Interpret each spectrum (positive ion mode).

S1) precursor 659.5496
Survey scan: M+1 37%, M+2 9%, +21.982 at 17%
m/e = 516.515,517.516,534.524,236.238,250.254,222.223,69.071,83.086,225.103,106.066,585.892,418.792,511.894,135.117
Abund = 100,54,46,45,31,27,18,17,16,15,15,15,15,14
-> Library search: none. No confident formula. tR 33.8 min. CE 30.

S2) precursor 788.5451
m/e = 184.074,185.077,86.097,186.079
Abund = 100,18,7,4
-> Probably PS 36:2, C42H78NO10P, as [M+H]+. The spectrum may be mixed. tR 34.8 min. CE 30.
Peak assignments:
m/z 86.097 C5H12N+
m/z 184.074 C5H15NO4P+

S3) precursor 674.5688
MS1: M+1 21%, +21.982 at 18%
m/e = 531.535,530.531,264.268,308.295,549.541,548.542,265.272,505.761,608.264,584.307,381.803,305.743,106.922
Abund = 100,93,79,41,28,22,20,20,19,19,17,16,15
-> Likely inorganic or metal-containing ion. tR 34.4 min. CE 30.

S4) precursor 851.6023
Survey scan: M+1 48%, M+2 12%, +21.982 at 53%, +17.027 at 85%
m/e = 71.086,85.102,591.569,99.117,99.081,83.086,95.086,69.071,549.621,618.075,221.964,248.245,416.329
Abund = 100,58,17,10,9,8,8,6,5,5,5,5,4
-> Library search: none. No confident formula. tR 35.8 min. CE 30.

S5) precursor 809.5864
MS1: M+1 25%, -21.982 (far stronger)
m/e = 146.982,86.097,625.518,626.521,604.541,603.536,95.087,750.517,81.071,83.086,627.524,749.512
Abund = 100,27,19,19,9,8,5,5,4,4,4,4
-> Tentatively the lipid PC 36:2 (C44H84NO8P, [M+Na]+). What was isolated is the M+1 isotope of that ion. tR 35.0 min. CE 30.

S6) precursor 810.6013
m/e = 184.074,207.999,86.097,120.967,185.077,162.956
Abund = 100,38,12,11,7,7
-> Ion C46H85NO8P+, likely [M+H]+ of C46H84NO8P; structure open. Likely class: Glycerophospholipids. The spectrum may be mixed. tR 33.9 min. CE 30.
Peak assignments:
m/z 86.097 C5H12N+
m/z 184.074 C5H15NO4P+

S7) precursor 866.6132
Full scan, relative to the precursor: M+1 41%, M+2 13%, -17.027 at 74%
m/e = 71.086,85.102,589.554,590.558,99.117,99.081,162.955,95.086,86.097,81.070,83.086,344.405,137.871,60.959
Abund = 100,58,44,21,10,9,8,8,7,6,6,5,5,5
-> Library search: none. No confident formula. tR 34.3 min. CE 30.

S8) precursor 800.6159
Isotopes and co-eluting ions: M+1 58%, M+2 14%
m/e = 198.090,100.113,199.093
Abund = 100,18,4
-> [M]+ of C45H87NO8P; a weak lead is CCCCCCCCC=CCCCCCCCC(=O)OCC(COP(=O)(OC)OCC[N+](C)(C)C)OC(=O)CCCCCCCC=CCCCCCCCC or something close to it. Likely class: Glycerophospholipids. tR 35.2 min. CE 30.
Peak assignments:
m/z 100.113 C6H14N+
m/z 198.090 C6H17NO4P+
Ranked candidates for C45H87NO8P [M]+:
CCCCCCCCC=CCCCCCCCC(=O)OCC(COP(=O)(OC)OCC[N+](C)(C)C)OC(=O)CCCCCCCC=CCCCCCCCC (0.55)
none of these (0.45)

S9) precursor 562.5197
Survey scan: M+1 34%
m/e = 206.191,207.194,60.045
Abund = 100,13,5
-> Tentatively the lipid Cer 36:3;O2 (C36H67NO3, [M+H]+). tR 35.3 min. CE 30.
Peak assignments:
m/z 60.045 C2H6NO+
m/z 206.191 C14H24N+

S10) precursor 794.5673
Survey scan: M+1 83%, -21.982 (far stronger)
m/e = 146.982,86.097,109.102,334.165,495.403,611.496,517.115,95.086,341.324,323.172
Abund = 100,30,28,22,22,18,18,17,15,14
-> Ion C43H82NNaO8P+, likely [M+Na]+ of C43H82NO8P; structure open. Likely class: Glycerophospholipids. tR 33.9 min. CE 30.
Peak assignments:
m/z 86.097 C5H12N+
m/z 95.086 C7H11+
m/z 109.102 C8H13+
m/z 146.982 C2H5NaO4P+
m/z 495.403 C28H56NaO5+

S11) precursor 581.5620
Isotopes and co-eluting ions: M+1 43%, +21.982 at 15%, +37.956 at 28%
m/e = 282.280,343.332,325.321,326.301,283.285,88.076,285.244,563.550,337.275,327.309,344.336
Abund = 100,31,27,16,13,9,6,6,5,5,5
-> [M+H]+ of C36H72N2O3; a weak lead is CCCCCCCCCCCCCCCC(=O)NCCN(CCO)C(=O)CCCCCCCCCCCCCCC or something close to it. Likely class: Fatty Acyls. tR 34.8 min. CE 30.
Peak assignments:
m/z 88.076 C4H10NO+
m/z 282.280 C18H36NO+
m/z 285.244 C17H33O3+
m/z 325.321 C20H41N2O+
m/z 343.332 C20H43N2O2+
Ranked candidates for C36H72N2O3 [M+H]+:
CCCCCCCCCCCCCCCC(=O)NCCN(CCO)C(=O)CCCCCCCCCCCCCCC (0.57)
none of these (0.43)

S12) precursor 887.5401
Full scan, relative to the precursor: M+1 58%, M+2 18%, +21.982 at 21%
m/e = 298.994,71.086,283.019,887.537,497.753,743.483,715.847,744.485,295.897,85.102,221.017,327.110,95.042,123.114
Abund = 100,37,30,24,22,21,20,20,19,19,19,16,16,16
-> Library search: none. No confident formula. tR 34.4 min. CE 30.

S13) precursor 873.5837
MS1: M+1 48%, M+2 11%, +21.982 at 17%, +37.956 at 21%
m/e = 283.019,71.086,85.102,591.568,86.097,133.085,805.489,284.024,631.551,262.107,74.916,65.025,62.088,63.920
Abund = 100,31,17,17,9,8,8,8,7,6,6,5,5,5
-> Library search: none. No confident formula. tR 35.8 min. CE 30.

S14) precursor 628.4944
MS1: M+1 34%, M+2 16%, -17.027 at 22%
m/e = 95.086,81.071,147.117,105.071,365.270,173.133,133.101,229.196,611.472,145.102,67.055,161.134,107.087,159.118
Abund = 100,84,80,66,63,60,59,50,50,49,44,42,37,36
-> Ion formula probably C39H66NO5+. tR 35.1 min. CE 30.
Peak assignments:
m/z 67.055 C5H7+
m/z 81.071 C6H9+
m/z 95.086 C7H11+
m/z 105.071 C8H9+
m/z 107.087 C8H11+
m/z 133.101 C10H13+
m/z 145.102 C11H13+
m/z 147.117 C11H15+
m/z 159.118 C12H15+
m/z 161.134 C12H17+
m/z 173.133 C13H17+
m/z 229.196 C17H25+
m/z 365.270 C22H37O4+

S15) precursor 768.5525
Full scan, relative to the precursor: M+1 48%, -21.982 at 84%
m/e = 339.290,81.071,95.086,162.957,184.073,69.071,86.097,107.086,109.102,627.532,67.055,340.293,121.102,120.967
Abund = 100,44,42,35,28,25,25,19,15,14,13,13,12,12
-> Ion formula probably C43H79NO8P+. tR 34.0 min. CE 30.
Peak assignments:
m/z 67.055 C5H7+
m/z 69.071 C5H9+
m/z 81.071 C6H9+
m/z 86.097 C5H12N+
m/z 95.086 C7H11+
m/z 107.086 C8H11+
m/z 109.102 C8H13+
m/z 121.102 C9H13+
m/z 184.073 C5H15NO4P+
m/z 339.290 C21H39O3+

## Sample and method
Organism listed for the study: Reticulitermes speratus
Mass spectrometer: Q Exactive
Sample metadata: isolate: WMC_MT548; organism: Reticulitermes speratus; tissue: Worker midgut content
